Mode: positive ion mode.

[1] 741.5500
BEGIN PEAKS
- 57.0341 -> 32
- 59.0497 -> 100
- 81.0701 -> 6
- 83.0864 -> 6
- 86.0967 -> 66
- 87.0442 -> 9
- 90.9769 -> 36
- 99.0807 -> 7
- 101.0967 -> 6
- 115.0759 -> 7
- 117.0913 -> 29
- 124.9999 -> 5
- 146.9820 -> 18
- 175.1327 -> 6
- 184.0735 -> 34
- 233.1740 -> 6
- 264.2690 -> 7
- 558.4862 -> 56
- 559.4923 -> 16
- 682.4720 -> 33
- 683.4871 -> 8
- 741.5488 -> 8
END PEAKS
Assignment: Likely formula C39H79N2O7P ([M+Na]+, ion C39H79N2NaO7P+). (p = 0.75). Observed at 7.7 min.
Peak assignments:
- 57.0341: C3H5O+
- 59.0497: C3H7O+
- 81.0701: C6H9+
- 83.0864: C6H11+
- 86.0967: C5H12N+
- 87.0442: C4H7O2+
- 99.0807: C6H11O+
- 101.0967: C6H13O+
- 115.0759: C6H11O2+
- 117.0913: C6H13O2+
- 146.9820: C2H5NaO4P+
- 175.1327: C9H19O3+
- 233.1740: C12H25O4+
- 264.2690: C18H34N+
- 741.5488: C39H79N2NaO7P+ (precursor)

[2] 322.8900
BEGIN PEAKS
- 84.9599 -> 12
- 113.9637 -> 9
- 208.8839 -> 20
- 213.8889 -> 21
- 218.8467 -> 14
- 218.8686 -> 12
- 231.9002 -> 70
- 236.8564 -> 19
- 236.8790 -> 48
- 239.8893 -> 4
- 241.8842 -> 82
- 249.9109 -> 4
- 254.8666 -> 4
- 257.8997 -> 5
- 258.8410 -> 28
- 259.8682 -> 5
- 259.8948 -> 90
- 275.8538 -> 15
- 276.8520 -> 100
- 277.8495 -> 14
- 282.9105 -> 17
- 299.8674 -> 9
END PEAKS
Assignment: Likely inorganic or metal-containing ion. (p = 0.80). Observed at 7.8 min.

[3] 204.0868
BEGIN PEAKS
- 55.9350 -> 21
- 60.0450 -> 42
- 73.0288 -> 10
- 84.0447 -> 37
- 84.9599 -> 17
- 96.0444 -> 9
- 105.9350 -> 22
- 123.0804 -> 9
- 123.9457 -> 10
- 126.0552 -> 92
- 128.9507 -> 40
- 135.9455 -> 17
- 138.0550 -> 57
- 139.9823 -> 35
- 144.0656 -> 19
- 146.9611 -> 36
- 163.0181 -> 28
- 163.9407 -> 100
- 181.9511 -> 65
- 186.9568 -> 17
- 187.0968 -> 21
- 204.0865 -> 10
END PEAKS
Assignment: Ion formula C8H14NO5+; adduct and structure open. Much of the strong signal is not assigned to this ion. Observed at 9.0 min.

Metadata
Sample origin: Homo sapiens
Instrument: Q Exactive
Method: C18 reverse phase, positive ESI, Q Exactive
Time: day 4
Material: feces
Extract: ethanol-water (9:1)
Tags: SEED, untargeted metabolomics, fecal
